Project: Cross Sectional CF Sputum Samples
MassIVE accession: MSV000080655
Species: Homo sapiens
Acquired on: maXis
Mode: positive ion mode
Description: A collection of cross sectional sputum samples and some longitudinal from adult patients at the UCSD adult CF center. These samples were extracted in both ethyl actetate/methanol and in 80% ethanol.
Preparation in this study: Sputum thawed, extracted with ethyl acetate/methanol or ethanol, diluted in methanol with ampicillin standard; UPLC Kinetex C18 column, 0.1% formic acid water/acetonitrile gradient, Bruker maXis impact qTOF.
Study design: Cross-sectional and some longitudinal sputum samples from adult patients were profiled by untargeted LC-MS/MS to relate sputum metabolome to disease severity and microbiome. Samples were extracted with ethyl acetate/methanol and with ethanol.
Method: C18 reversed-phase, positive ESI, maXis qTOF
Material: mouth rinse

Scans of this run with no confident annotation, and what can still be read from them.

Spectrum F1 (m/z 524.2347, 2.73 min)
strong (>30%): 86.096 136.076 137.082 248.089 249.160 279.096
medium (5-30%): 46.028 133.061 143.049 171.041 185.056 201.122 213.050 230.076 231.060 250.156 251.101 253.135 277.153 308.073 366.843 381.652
Ion formula probably C23H34N5O9+. Estimated probability 0.54.
Peaks: 46.028 CH4NO+ | 86.096 C5H12N+ | 133.061 C4H9N2O3+ | 136.076 C8H10NO+ | 143.049 C10H7O+ | 185.056 C7H9N2O4+ | 213.050 C8H9N2O5+ | 230.076 C8H12N3O5+ | 249.160 C14H21N2O2+ | 253.135 C16H17N2O+ | 308.073 C9H14N3O9+
Chance of each structure for C23H33N5O9 [M+H]+: 0.20 CC(C)CC(NC(=O)C(N)Cc1ccc(O)cc1)C(=O)NC(CC(=O)O)C(=O)NC(CC(N)=O)C(=O)O | 0.03 CC(C)CC(N)C(=O)NC(Cc1ccc(O)cc1)C(=O)NC(CC(=O)O)C(=O)NC(CC(N)=O)C(=O)O (in silico) | 0.77 not listed

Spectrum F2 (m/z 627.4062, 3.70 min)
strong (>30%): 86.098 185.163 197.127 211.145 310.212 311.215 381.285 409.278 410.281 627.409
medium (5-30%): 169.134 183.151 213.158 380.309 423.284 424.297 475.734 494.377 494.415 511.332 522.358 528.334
Small ions: 169.134 C9H17N2O+, 86.098 C5H12N+. Commonly read as 86.098 (leucine or isoleucine immonium), though other structures fit.

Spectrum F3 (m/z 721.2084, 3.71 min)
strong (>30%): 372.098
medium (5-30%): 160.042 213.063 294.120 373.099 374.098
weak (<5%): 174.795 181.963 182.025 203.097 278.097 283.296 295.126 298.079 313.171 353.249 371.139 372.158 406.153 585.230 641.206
Ion formula probably C32H38N6NaO8S2+. This scan alone may not settle the call. Estimated probability 0.72.
Peaks: 160.042 C6H10NO2S+ | 181.963 C3HN3NaO3S+
